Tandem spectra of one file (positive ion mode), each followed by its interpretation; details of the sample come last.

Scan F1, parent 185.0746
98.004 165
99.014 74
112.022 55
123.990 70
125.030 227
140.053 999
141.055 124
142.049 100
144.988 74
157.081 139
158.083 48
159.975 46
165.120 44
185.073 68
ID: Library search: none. Tentative formulas, best first: C8H13N2OS+ (score 0.24, explains 41%). Mass differences fit CO to 157.081, CH3NO to 140.053. Retention 160 s.

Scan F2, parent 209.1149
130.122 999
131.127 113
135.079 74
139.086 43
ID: Tentative composition C10H18NaO3+. Some main peaks are unassigned, so the spectrum may be mixed. Retention 165 s.

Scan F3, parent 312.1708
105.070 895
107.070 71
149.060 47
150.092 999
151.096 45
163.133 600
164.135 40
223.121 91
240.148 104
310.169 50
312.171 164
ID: Tentative composition C18H22N3O2+. Retention 167 s.
Fragment ions: 105.070 = C8H9+ | 149.060 = C9H9O2+ | 150.092 = C9H12NO+ | 240.148 = C15H18N3+ (loss of C3H4O2)

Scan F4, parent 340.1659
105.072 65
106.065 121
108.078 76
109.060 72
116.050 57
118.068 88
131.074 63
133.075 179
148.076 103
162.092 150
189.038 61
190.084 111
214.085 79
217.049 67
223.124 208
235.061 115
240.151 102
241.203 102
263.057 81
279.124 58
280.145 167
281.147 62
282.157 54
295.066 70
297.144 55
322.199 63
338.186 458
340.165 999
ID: Tentative composition C19H22N3O3+. Retention 168 s.

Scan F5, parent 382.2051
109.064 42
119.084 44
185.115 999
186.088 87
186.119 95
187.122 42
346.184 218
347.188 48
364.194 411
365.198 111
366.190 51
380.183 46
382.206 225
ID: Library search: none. No confident formula. Mass differences fit H2O to 364.194, 2 H2O to 346.184. Retention 169 s.

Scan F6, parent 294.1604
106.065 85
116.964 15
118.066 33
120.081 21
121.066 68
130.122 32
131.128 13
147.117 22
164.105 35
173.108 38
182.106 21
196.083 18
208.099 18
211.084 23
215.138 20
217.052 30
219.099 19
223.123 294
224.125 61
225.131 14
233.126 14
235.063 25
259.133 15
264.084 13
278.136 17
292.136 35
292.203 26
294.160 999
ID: C18H20N3O+; most likely C18H19N3O as [M+H]+. No structure assigned. Retention 169 s.
Fragment ions: 106.065 = C7H8N+ | 120.081 = C8H10N+ | 147.117 = C11H15+ | 173.108 = C11H13N2+ | 223.123 = C15H15N2+ (loss of C3H5NO) | 294.160 = C18H20N3O+ precursor

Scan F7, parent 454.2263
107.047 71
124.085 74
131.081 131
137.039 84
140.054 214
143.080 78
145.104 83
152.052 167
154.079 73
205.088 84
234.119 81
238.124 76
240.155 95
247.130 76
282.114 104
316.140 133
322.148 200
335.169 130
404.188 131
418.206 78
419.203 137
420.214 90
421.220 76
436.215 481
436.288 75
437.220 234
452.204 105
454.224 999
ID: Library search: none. No confident formula. Mass differences fit H2O to 436.215, 2 H2O to 418.206. By mass alone: 131.081 C5H11N2O2+. Retention 170 s.

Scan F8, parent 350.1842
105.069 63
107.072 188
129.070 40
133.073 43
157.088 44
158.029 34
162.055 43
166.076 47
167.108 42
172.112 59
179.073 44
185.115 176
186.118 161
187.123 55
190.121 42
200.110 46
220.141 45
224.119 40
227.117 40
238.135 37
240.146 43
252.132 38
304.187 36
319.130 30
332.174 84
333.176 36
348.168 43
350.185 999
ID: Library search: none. No confident formula. Mass differences fit H2O to 332.174. By mass alone: 172.112 C12H14N+, 129.070 C10H9+. Retention 171 s.

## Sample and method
Species: Cyanobacteria
Mass spectrometer: maXis
Study: Cyanobacteria Plate 32 33 34
Repository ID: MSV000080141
